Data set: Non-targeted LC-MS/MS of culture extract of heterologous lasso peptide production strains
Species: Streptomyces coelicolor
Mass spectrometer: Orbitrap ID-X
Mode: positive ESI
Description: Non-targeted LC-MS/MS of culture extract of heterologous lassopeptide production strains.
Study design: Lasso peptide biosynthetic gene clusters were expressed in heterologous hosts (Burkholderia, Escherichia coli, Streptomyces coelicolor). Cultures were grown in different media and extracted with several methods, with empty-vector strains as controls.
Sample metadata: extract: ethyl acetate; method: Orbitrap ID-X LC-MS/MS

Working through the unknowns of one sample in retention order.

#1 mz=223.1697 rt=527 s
55.054 (100)(C4H7+) 57.033 (14)(C3H5O+) 57.070 (77)(C4H9+) 67.054 (50)(C5H7+) 69.033 (77)(C4H5O+) 69.070 (42)(C5H9+) 71.085 (13)(C5H11+) 79.054 (37)(C6H7+) 81.034 (12)(C5H5O+) 81.070 (48)(C6H9+) 83.049 (66)(C5H7O+) 83.085 (15)(C6H11+) 91.054 (28)(C7H7+) 93.070 (42)(C7H9+) 95.049 (18)(C6H7O+) 95.085 (35)(C7H11+) 97.065 (15)(C6H9O+) 105.070 (21)(C8H9+) 107.086 (18)(C8H11+) 109.101 (36)(C8H13+) 113.023 (38) 133.101 (14)(C10H13+ (C4H10O2 lost))
Which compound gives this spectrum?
C14H23O2+; most likely C14H22O2 as [M+H]+. No structure assigned.

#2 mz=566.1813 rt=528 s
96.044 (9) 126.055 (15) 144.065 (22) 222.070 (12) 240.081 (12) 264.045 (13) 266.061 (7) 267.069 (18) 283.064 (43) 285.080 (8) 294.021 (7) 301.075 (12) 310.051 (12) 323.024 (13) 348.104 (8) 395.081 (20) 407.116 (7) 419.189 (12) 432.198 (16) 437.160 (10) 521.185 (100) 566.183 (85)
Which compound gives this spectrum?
Low-mass fragments fit 144.065 C6H10NO3+, 126.055 C6H8NO2+, 96.044 C5H6NO+. Formula: undetermined. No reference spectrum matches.

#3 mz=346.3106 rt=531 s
91.054 (100)(C7H7+) 109.101 (1) 254.248 (31)(C16H32NO+ (C7H8 lost)) 346.310 (33)(C23H40NO+ (precursor))
Best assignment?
C23H40NO+; most likely C23H40NO as [M]+. No structure assigned. Likely class: Benzene and substituted derivatives.
Ranked candidates for C23H40NO [M]+: CC(=O)CCCCCCCCCCCC[N+](C)(C)Cc1ccccc1, p=6%; CCCCCCCCCCCC(=O)CC[N+](C)(C)Cc1ccccc1 (in silico), p=4%; CCCCCCCCC(=O)CCCCC[N+](C)(C)Cc1ccccc1 (in silico), p=3%; something else, p=87%

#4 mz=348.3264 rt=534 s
67.054 (2) 69.070 (6)(C5H9+) 71.086 (2) 81.070 (4) 83.085 (5)(C6H11+) 84.081 (3) 85.101 (2) 91.054 (100)(C7H7+) 95.085 (5)(C7H11+) 97.101 (4) 109.101 (2) 136.063 (3) 136.112 (11)(C9H14N+) 211.206 (20)(C14H27O+) 213.957 (2) 225.974 (2) 240.270 (12) 254.058 (2) 256.264 (14)(C16H34NO+ (C7H8 lost)) 331.893 (2) 348.327 (50)(C23H42NO+ (precursor))
Annotation?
C23H42NO+; most likely C23H42NO as [M]+. No structure assigned. Likely class: Benzene and substituted derivatives.
Ranked candidates for C23H42NO [M]+: CCCCCCCCCCCCC(O)C[N+](C)(C)Cc1ccccc1 (in silico), p=16%; something else, p=84%

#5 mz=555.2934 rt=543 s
81.033 (4)(C5H5O+) 81.070 (9)(C6H9+) 83.086 (8)(C6H11+) 85.101 (2) 95.086 (14)(C7H11+) 97.101 (5)(C7H13+) 98.984 (19)(H4O4P+) 109.028 (2) 109.101 (8)(C8H13+) 111.117 (2) 123.117 (4) 137.133 (2) 155.010 (100)(C3H8O5P+) 239.237 (2) 243.027 (1) 299.054 (1) 313.242 (1) 313.274 (79)(C19H37O3+) 317.064 (7)(C9H18O10P+) 383.280 (2) 393.241 (7)(C19H38O6P+) 401.290 (4)(C22H41O6+)
What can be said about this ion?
Likely the lipid LPI 16:0 (C25H49O12P, [M+H-H2O]+).

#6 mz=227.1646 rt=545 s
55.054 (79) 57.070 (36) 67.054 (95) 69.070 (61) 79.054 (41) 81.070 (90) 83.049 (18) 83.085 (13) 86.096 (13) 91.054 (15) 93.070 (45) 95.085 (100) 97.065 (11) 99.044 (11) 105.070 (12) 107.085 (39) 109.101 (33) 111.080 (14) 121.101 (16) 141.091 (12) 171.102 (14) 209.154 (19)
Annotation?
Precursor loses H2O to 209.154, C4H8 to 171.102. Low-mass fragments fit 171.102 C9H15O3+, 141.091 C8H13O2+, 121.101 C9H13+, 111.080 C7H11O+, 109.101 C8H13+, 107.085 C8H11+, 99.044 C5H7O2+, 97.065 C6H9O+, 95.085 C7H11+, 93.070 C7H9+, 83.085 C6H11+, 83.049 C5H7O+, 81.070 C6H9+, 79.054 C6H7+, 69.070 C5H9+, 67.054 C5H7+, 57.070 C4H9+, 55.054 C4H7+. Formula: undetermined. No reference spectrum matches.

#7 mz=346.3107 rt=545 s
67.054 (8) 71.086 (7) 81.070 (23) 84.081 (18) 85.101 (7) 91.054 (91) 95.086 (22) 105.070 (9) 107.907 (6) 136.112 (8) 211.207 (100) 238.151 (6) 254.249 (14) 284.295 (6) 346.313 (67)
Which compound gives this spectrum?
Low-mass fragments fit 136.112 C9H14N+, 105.070 C8H9+, 95.086 C7H11+, 91.054 C7H7+, 85.101 C6H13+, 84.081 C5H10N+, 81.070 C6H9+, 71.086 C5H11+, 67.054 C5H7+. Possible markers: 91.054 (benzyl or tropylium), 84.081 (lysine or pipecolate immonium). Formula: undetermined. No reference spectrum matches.

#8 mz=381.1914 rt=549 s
71.050 (4)(C4H7O+) 80.057 (1) 83.049 (2) 84.081 (2) 109.065 (1) 113.060 (14)(C6H9O2+) 127.075 (3) 130.948 (2) 131.070 (2) 151.075 (2) 155.071 (2) 165.091 (51)(C10H13O2+) 167.071 (39)(C9H11O3+) 169.087 (4) 181.086 (2) 183.102 (100)(C10H15O3+) 196.881 (1) 209.117 (2) 215.128 (5)(C11H19O4+) 223.950 (2) 292.704 (2) 302.811 (2)
Annotation?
Ion formula probably C20H29O7+.

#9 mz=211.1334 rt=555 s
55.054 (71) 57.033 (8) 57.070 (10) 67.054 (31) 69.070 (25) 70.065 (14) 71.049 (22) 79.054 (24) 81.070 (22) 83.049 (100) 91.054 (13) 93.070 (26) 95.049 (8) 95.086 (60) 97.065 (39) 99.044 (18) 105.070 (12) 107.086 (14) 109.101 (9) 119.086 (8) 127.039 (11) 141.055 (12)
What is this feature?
Low-mass fragments fit 141.055 C7H9O3+, 127.039 C6H7O3+, 119.086 C9H11+, 109.101 C8H13+, 107.086 C8H11+, 105.070 C8H9+, 99.044 C5H7O2+, 97.065 C6H9O+, 95.086 C7H11+, 95.049 C6H7O+, 93.070 C7H9+, 91.054 C7H7+, 83.049 C5H7O+, 81.070 C6H9+, 79.054 C6H7+, 71.049 C4H7O+, 69.070 C5H9+, 67.054 C5H7+, 57.070 C4H9+, 57.033 C3H5O+, 55.054 C4H7+. Formula: undetermined. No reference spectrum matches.

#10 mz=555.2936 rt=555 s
81.033 (5)(C5H5O+) 81.070 (10)(C6H9+) 83.086 (7)(C6H11+) 85.101 (2) 95.086 (14)(C7H11+) 97.101 (6)(C7H13+) 98.984 (18)(H4O4P+) 109.028 (3) 109.101 (9)(C8H13+) 111.117 (2) 123.117 (5)(C9H15+) 137.133 (2) 155.010 (100)(C3H8O5P+) 221.227 (1) 239.237 (2) 243.027 (2) 313.274 (73)(C19H37O3+) 317.064 (6)(C9H18O10P+) 383.281 (1) 393.240 (7)(C19H38O6P+) 401.290 (4)(C22H41O6+) 537.280 (1)
Annotation?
Likely the lipid LPI 16:0 (C25H49O12P, [M+H-H2O]+).

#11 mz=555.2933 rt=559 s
81.033 (5)(C5H5O+) 81.070 (11)(C6H9+) 83.085 (8)(C6H11+) 85.101 (2) 95.085 (15)(C7H11+) 97.101 (5)(C7H13+) 98.984 (20)(H4O4P+) 109.028 (3) 109.101 (8)(C8H13+) 111.117 (2) 123.117 (4)(C9H15+) 137.132 (2) 151.148 (1) 155.010 (100)(C3H8O5P+) 221.226 (1) 239.237 (2) 243.026 (2) 313.274 (78)(C19H37O3+) 317.063 (7)(C9H18O10P+) 393.241 (7)(C19H38O6P+) 401.290 (4)(C22H41O6+)
Annotation?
Likely the lipid LPI 16:0 (C25H49O12P, [M+H-H2O]+).

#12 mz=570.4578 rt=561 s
87.044 (4)(C4H7O2+) 89.060 (100)(C4H9O2+) 95.086 (2) 124.164 (2) 133.087 (59)(C6H13O3+) 151.097 (2) 155.011 (4) 177.113 (11) 183.176 (8) 195.123 (2) 221.140 (4) 265.165 (2) 283.176 (4) 308.026 (2) 311.237 (2) 326.863 (2) 371.231 (38)
What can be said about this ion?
Ion formula probably C29H64NO9+. This spectrum alone may not be enough to confirm it.

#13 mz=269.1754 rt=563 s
57.070 (16)(C4H9+) 67.054 (13)(C5H7+) 69.070 (10)(C5H9+) 71.049 (9)(C4H7O+) 73.065 (4) 79.054 (7)(C6H7+) 81.070 (19)(C6H9+) 83.085 (4) 91.054 (4) 93.070 (9)(C7H9+) 95.085 (17)(C7H11+) 99.044 (100)(C5H7O2+) 105.070 (4)(C8H9+) 107.086 (10)(C8H11+) 109.101 (16)(C8H13+) 119.085 (4)(C9H11+) 121.101 (4)(C9H13+) 123.081 (4) 135.080 (3) 135.117 (5)(C10H15+) 143.035 (3) 195.138 (7)(C12H19O2+ (C3H6O2 lost))
What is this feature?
C15H25O4+; most likely C15H24O4 as [M+H]+. No structure assigned.

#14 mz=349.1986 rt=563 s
67.054 (4)(C5H7+) 81.070 (7)(C6H9+) 95.086 (6)(C7H11+) 119.085 (3)(C9H11+) 219.136 (12)(C12H20NaO2+) 257.256 (4) 261.264 (4) 273.184 (68)(C18H25O2+ (H5NaO3 lost)) 306.262 (4) 317.172 (4)(C17H26NaO4+ (CH4O lost)) 349.200 (100)(C18H30NaO5+ (precursor))
What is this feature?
Ion formula probably C18H30NaO5+.

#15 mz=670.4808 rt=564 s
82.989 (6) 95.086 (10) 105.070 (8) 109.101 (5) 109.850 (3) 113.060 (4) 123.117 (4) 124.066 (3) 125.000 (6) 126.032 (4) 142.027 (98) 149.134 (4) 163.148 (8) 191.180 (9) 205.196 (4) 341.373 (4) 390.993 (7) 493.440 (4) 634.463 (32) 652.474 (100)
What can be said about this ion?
Low-mass fragments fit 163.148 C12H19+, 109.101 C8H13+, 105.070 C8H9+, 95.086 C7H11+. Formula: undetermined. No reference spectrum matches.

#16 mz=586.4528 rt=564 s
87.044 (5)(C4H7O2+) 89.060 (100)(C4H9O2+) 97.101 (4) 133.086 (60)(C6H13O3+) 177.113 (10)(C8H17O4+) 195.123 (12)(C8H19O5+) 199.169 (3) 201.863 (3) 239.149 (18)(C10H23O6+) 265.167 (3) 283.176 (12) 311.054 (3) 327.201 (5)(C14H31O8+) 371.229 (34) 373.237 (3) 415.259 (3) 528.493 (3)
What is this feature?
C29H64NO10+; most likely C29H60O10 as [M+NH4]+. No structure assigned.

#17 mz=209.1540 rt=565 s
55.054 (24)(C4H7+) 57.070 (24)(C4H9+) 67.054 (26)(C5H7+) 69.070 (12)(C5H9+) 79.054 (29)(C6H7+) 81.070 (27)(C6H9+) 91.054 (18)(C7H7+) 93.070 (38)(C7H9+) 95.085 (21)(C7H11+) 100.956 (21) 105.070 (18)(C8H9+) 107.085 (33)(C8H11+) 109.065 (8)(C7H9O+) 109.101 (11)(C8H13+) 117.959 (100) 118.967 (11) 119.085 (12)(C9H11+ (C4H10O2 lost)) 121.101 (14)(C9H13+ (C4H8O2 lost)) 131.085 (11)(C10H11+ (C3H10O2 lost)) 135.080 (8)(C9H11O+ (C4H10O lost)) 135.117 (9)(C10H15+ (C3H6O2 lost)) 209.154 (74)(C13H21O2+ (precursor))
Identity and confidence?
C13H21O2+; most likely C13H20O2 as [M+H]+. No structure assigned.

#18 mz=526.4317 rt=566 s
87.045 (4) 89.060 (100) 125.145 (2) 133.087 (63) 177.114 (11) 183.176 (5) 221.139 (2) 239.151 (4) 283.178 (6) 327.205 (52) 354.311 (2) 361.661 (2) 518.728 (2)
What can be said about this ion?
The ion is C27H60NO8+. A better scan would help confirm this.

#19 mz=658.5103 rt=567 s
87.044 (8)(C4H7O2+) 87.956 (2) 89.060 (100)(C4H9O2+) 133.086 (64)(C6H13O3+) 177.112 (12)(C8H17O4+) 183.174 (3) 221.139 (4) 265.274 (2) 415.257 (5) 459.282 (28) 658.506 (3)(C33H72NO11+ (precursor))
Identity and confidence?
C33H72NO11+; most likely C33H68O11 as [M+NH4]+. No structure assigned. Likely class: Organooxygen compounds.
Ranked candidates for C33H68O11 [M+NH4]+: C13-Alcohol-10-ethoxylate, CCCCCCCCCCCCCOCCOCCOCCOCCOCCOCCOCCOCCOCCOCCO, p=23%; CCCCCCCCCCCC(C)OCCOCCOCCOCCOCCOCCOCCOCCOCCOCCO, p=20%; CC(C)CCCCCCCCCCOCCOCCOCCOCCOCCOCCOCCOCCOCCOCCO, p=5%; something else, p=52%

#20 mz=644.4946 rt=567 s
87.044 (8)(C4H7O2+) 89.060 (100)(C4H9O2+) 101.060 (4) 133.086 (65)(C6H13O3+) 177.113 (12)(C8H17O4+) 415.257 (4) 459.282 (24) 587.012 (3)
Which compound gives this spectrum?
C32H70NO11+; most likely C32H66O11 as [M+NH4]+. No structure assigned. Likely class: Organooxygen compounds.
Ranked candidates for C32H66O11 [M+NH4]+: CCCCCCCCCCCCOCCOCCOCCOCCOCCOCCOCCOCCOCCOCCO, p=37%; CC(C)CC(C)CC(CC(C)C)OCCOCCOCCOCCOCCOCCOCCOCCOCCOCCO, p=6%; CCCCCCCCCCC(C)OCCOCCOCCOCCOCCOCCOCCOCCOCCOCCO (in silico), p=4%; something else, p=53%

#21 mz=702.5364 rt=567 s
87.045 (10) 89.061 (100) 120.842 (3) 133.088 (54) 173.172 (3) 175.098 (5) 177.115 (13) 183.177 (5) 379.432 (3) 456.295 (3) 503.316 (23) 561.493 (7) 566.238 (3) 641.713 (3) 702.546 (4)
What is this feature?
Ion formula probably C35H76NO12+.

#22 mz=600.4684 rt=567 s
87.044 (7)(C4H7O2+) 89.060 (100)(C4H9O2+) 101.060 (63)(C5H9O2+) 131.071 (2) 133.086 (68)(C6H13O3+) 177.113 (12) 340.291 (3) 371.231 (7) 415.257 (31) 473.920 (3)
Best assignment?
Likely Polidocanol, CCCCCCCCCCCCOCCOCCOCCOCCOCCOCCOCCOCCOCCO or a close isomer (C30H62O10, [M+NH4]+). Likely class: Organooxygen compounds.
Ranked candidates for C30H62O10 [M+NH4]+: Polidocanol, CCCCCCCCCCCCOCCOCCOCCOCCOCCOCCOCCOCCOCCO, p=83%; something else, p=17%
